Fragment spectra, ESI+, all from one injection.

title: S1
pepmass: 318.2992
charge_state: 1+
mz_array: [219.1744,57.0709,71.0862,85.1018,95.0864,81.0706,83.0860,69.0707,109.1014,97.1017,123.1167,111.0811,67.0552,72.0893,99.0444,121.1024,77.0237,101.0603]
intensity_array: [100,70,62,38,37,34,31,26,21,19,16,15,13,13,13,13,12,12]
ann: [null,"C4H9+","C5H11+","C6H13+","C7H11+","C6H9+","C6H11+","C5H9+","C8H13+","C7H13+","C9H15+","C7H11O+","C5H7+",null,"C5H7O2+","C9H13+","C2H5O3+","C5H9O2+"]
Likely formula C18H36O3 ([M+NH4]+, ion C18H40NO3+). Confidence 0.80. tR 16.4 min. Energy setting: 30.

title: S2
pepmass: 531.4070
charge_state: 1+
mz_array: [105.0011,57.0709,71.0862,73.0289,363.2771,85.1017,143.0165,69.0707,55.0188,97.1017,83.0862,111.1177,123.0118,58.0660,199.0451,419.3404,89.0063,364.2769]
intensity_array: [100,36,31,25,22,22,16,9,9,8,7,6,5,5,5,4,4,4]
ann: ["C3H5O2S+","C4H9+","C5H11+","C3H5O2+",null,"C6H13+","C6H7O2S+","C5H9+","C3H3O+","C7H13+","C6H11+","C8H15+","C3H7O3S+",null,null,null,"C3H5OS+",null]
[M+H]+ of C30H58O5S; probably CCCCCCCCCCCCOC(=O)CCSCCC(=O)OCCCCCCC(O)CCCCC or a near isomer. Class: Carboxylic acids and derivatives. Confidence 0.83. tR 16.4 min. Energy setting: 30.
Candidates for C30H58O5S [M+H]+, with the chance of each: Didodecyl 3,3'-sulphinylbispropionate, CCCCCCCCCCCCOC(=O)CC[S+]([O-])CCC(=O)OCCCCCCCCCCCC 30% | CCCCCCCCCCCCOC(=O)CCSCCC(=O)OCCCCCCC(O)CCCCC 5% | CCCCCCCCCCCCOC(=O)CCSCC(O)C(=O)OCCCCCCCCCCCC 4% | CC(C)CCCCCCCCCOC(=O)CC[S+]([O-])CCC(=O)OCCCCCCCCCC(C)C (in silico) 3% | CCCCCCCCCCCCOC(=O)CCSCCC(=O)OCCCCCCCCCCCCO (in silico) 3% | not listed 55%

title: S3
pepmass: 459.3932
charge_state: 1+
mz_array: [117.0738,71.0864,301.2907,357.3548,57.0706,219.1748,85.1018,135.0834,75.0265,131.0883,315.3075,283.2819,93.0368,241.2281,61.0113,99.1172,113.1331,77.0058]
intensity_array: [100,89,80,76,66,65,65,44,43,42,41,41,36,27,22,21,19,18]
Small ions: 113.1331 C8H17+, 99.1172 C7H15+, 85.1018 C6H13+, 57.0706 C4H9+. tR 16.4 min. Energy setting: 30.

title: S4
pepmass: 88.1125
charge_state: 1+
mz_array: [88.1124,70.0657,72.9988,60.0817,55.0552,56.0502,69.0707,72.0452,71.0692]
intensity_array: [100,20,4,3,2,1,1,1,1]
Losses from the precursor: C2H4 to 60.0817. tR 16.4 min. Energy setting: 30.

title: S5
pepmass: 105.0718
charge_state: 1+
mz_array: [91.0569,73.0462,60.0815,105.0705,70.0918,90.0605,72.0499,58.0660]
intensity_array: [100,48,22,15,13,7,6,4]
Losses from the precursor: CH4O to 73.0462. tR 16.4 min. Energy setting: 30.

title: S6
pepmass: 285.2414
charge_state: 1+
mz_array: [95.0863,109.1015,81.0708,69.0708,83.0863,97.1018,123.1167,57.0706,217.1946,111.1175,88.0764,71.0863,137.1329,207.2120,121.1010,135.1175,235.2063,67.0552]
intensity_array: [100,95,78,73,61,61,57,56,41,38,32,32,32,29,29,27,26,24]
ann: ["C7H11+","C8H13+","C6H9+","C5H9+","C6H11+","C7H13+","C9H15+","C4H9+",null,"C8H15+",null,"C5H11+","C10H17+","C15H27+ (loss of C2H6O3)","C9H13+","C10H15+","C16H27O+ (loss of CH6O2)","C5H7+"]
Likely formula C17H32O3 ([M+H]+, ion C17H33O3+). Confidence 0.89. tR 16.4 min. Energy setting: 30.
Candidates for C17H32O3 [M+H]+, with the chance of each: methyl 12-oxohexadecanoate, CCCCC(=O)CCCCCCCCCCC(=O)OC 10% | methyl 11-oxohexadecanoate, CCCCCC(=O)CCCCCCCCCC(=O)OC 3% | not listed 87%

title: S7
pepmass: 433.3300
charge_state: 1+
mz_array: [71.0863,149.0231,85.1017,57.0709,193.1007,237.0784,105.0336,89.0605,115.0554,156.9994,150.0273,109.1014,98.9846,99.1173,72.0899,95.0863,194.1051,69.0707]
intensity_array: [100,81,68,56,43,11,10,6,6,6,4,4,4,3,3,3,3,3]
ann: ["C5H11+","C8H5O3+","C6H13+","C4H9+",null,null,"C7H5O+",null,"C9H7+",null,null,null,null,null,null,null,null,null]
Likely formula C27H44O4 ([M+H]+, ion C27H45O4+). Class: Benzene and substituted derivatives. Confidence 0.88. tR 16.5 min. Energy setting: 30.
Candidates for C27H44O4 [M+H]+, with the chance of each: CC(C)CCCCCCCOC(=O)c1ccccc1C(=O)OCCCCCCC(C)C 14% | 2-O-decyl 1-O-nonyl benzene-1,2-dicarboxylate, CCCCCCCCCCOC(=O)c1ccccc1C(=O)OCCCCCCCCC 9% | not listed 77%

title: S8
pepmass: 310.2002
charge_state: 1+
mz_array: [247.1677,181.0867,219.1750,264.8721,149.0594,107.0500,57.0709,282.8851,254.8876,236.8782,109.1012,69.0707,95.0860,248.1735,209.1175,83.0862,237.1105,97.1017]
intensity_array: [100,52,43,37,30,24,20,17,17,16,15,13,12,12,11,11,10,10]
ann: [null,"C10H13O3+","C15H23O+ (loss of C2H5NO3)",null,"C9H9O2+","C7H7O+","C4H9+",null,null,null,"C8H13+","C5H9+","C7H11+",null,"C12H17O3+","C6H11+",null,"C7H13+"]
Likely formula C17H24O4 ([M+NH4]+, ion C17H28NO4+). Confidence 0.93. tR 16.5 min. Energy setting: 30.

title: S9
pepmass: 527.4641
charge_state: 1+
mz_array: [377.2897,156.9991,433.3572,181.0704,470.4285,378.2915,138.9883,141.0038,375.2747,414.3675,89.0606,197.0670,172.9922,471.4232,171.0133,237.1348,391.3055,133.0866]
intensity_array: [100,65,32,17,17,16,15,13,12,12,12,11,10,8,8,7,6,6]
Small ions: 133.0866 C6H13O3+, 89.0606 C4H9O2+. tR 16.7 min. Energy setting: 30.

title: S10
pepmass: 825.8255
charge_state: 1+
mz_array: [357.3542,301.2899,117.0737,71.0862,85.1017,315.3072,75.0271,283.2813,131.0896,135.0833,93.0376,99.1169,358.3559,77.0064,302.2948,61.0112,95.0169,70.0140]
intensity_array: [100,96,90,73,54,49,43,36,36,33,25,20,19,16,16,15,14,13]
Small ions: 99.1169 C7H15+, 85.1017 C6H13+, 71.0862 C5H11+. tR 16.8 min. Energy setting: 30.

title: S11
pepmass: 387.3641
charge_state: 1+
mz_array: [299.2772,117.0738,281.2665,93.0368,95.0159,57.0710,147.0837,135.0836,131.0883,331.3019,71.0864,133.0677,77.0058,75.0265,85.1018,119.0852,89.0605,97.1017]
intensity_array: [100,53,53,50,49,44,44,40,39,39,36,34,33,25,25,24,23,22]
Small ions: 97.1017 C7H13+, 89.0605 C4H9O2+, 85.1018 C6H13+. Often a marker: 89.0605 (polyethylene glycol unit); isomers are possible. tR 16.8 min. Energy setting: 30.

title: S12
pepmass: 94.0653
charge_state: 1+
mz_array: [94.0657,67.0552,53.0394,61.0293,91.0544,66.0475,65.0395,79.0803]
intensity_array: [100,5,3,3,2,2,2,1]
ann: ["C6H8N+ (precursor)","C5H7+ (loss of HCN)","C4H5+ (loss of C2H3N)",null,null,null,"C5H5+ (loss of CH3N)",null]
Best ion formula, uncertain: C6H8N+. Confidence 0.89. tR 16.8 min. Energy setting: 30.

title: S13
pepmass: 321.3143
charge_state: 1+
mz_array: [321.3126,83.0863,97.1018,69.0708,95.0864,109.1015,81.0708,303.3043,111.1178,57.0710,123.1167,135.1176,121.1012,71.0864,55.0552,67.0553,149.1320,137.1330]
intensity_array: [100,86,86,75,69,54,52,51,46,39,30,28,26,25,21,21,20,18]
Small ions: 137.1330 C10H17+, 135.1176 C10H15+, 121.1012 C9H13+, 111.1178 C8H15+, 109.1015 C8H13+, 97.1018 C7H13+, 95.0864 C7H11+, 83.0863 C6H11+. tR 16.9 min. Energy setting: 30.

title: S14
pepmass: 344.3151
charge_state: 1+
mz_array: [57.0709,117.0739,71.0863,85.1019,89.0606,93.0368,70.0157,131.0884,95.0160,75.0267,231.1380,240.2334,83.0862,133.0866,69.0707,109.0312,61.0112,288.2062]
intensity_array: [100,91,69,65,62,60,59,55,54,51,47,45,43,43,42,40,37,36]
The ion is C20H42NO3+. A better scan would help confirm this. Some main peaks are unassigned, so the spectrum may be mixed. tR 16.9 min. Energy setting: 30.

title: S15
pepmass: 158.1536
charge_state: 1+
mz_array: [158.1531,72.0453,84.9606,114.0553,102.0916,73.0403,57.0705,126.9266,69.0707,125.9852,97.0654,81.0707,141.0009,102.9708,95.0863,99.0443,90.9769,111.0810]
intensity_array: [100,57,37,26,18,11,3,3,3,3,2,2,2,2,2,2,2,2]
Likely formula C9H19NO ([M+H]+, ion C9H20NO+). tR 17.0 min. Energy setting: 30.

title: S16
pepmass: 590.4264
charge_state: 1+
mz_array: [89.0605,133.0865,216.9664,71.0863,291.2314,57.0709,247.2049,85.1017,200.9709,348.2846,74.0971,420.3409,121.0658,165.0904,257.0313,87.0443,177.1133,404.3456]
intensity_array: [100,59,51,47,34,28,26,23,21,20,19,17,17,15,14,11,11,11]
Small ions: 133.0865 C6H13O3+, 89.0605 C4H9O2+, 87.0443 C4H7O2+, 85.1017 C6H13+, 74.0971 C4H12N+. Often a marker: 133.0865 (polyethylene glycol unit), 89.0605 (polyethylene glycol unit); isomers are possible. tR 17.2 min. Energy setting: 30.

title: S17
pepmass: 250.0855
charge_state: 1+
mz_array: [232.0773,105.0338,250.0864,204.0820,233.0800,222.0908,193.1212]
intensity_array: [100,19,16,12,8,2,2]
ann: ["C16H10NO+ (loss of H2O)","C7H5O+","C16H12NO2+ (precursor)","C15H10N+ (loss of CH2O2)",null,null,null]
Tentatively 2-Cyano-3,3-diphenylacrylic acid, N#CC(C(=O)O)=C(c1ccccc1)c1ccccc1 (C16H11NO2, [M+H]+). Confidence 0.67. tR 17.2 min. Energy setting: 30.
Candidates for C16H11NO2 [M+H]+, with the chance of each: 2-Cyano-3,3-diphenylacrylic acid, N#CC(C(=O)O)=C(c1ccccc1)c1ccccc1 67% | not listed 33%

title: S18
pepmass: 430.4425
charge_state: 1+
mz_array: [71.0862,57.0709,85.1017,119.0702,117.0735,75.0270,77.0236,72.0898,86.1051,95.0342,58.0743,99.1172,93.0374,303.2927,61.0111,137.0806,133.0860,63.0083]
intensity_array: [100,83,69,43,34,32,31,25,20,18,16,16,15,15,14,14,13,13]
Small ions: 133.0860 C6H13O3+, 119.0702 C5H11O3+, 99.1172 C7H15+, 85.1017 C6H13+, 77.0236 C2H5O3+, 71.0862 C5H11+. tR 17.2 min. Energy setting: 30.

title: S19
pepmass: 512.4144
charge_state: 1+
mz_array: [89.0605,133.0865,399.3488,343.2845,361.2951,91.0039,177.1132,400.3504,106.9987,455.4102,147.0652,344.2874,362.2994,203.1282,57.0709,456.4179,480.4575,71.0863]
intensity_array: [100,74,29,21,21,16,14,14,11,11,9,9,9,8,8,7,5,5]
ann: ["C4H9O2+","C6H13O3+","C24H47O4+",null,null,"C2H3O4+","C8H17O4+",null,"C2H3O5+",null,"C6H11O4+",null,null,"C10H19O4+","C4H9+",null,null,"C5H11+"]
Best ion formula, uncertain: C26H58NO8+. Confidence 0.68. tR 17.3 min. Energy setting: 30.
Candidates for C26H54O8 [M+NH4]+, with the chance of each: Dodecylheptaglycol, CCCCCCCCCCCCOCCOCCOCCOCCOCCOCCOCCO 38% | not listed 62%

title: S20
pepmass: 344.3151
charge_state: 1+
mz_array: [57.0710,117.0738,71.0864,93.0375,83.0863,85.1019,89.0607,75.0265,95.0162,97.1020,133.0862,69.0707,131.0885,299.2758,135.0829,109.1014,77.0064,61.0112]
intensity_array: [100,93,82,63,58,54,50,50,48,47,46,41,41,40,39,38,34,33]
ann: ["C4H9+",null,"C5H11+",null,"C6H11+","C6H13+",null,null,null,"C7H13+",null,"C5H9+",null,null,null,"C8H13+",null,null]
The ion is C20H42NO3+. A better scan would help confirm this. Confidence 0.91. tR 17.3 min. Energy setting: 30.

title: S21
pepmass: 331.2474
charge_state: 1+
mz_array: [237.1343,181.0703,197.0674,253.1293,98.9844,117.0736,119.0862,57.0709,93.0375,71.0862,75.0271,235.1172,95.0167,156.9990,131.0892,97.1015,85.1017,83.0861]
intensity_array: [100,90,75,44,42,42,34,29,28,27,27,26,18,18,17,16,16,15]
Small ions: 119.0862 C9H11+, 97.1015 C7H13+, 85.1017 C6H13+, 83.0861 C6H11+, 71.0862 C5H11+. tR 17.3 min. Energy setting: 30.

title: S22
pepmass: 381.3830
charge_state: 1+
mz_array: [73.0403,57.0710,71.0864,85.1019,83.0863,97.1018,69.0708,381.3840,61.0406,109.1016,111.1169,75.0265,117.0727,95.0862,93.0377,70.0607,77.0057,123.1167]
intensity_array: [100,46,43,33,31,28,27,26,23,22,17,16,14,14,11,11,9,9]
Small ions: 111.1169 C8H15+, 109.1016 C8H13+, 97.1018 C7H13+, 95.0862 C7H11+, 85.1019 C6H13+, 83.0863 C6H11+, 73.0403 C2H5N2O+. tR 17.4 min. Energy setting: 30.

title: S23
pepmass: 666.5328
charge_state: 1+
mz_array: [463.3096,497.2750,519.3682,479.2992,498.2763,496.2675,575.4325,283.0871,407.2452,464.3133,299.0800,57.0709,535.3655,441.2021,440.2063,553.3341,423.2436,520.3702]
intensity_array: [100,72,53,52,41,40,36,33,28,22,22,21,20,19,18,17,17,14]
No confident match or formula. tR 17.5 min. Energy setting: 30.

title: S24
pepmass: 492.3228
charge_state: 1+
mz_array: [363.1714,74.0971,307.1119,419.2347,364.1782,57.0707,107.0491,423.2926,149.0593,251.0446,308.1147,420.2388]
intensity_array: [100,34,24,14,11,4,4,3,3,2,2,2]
Best ion formula, uncertain: C28H47NO4P+. tR 17.5 min. Energy setting: 30.

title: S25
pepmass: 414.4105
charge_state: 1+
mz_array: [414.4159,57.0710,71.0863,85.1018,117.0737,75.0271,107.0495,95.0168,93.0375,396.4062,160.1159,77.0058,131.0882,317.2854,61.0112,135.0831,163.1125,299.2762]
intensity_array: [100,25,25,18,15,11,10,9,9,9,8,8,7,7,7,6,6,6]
Small ions: 163.1125 C11H15O+, 107.0495 C7H7O+, 85.1018 C6H13+. tR 17.6 min. Energy setting: 30.

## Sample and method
Source: Homo sapiens
Instrument: Agilent 6545 QTOF
Run details: extract: 80% methanol; material: breast cancer cells; genotype: KDM2B knockdown (shKDM2B); strain: MDA-MB-231; chromatography: Reversed phase; Agilent InfityLab Poroshell 120 SB-C18 (100 x 2.1mm, 2.7um)
Project: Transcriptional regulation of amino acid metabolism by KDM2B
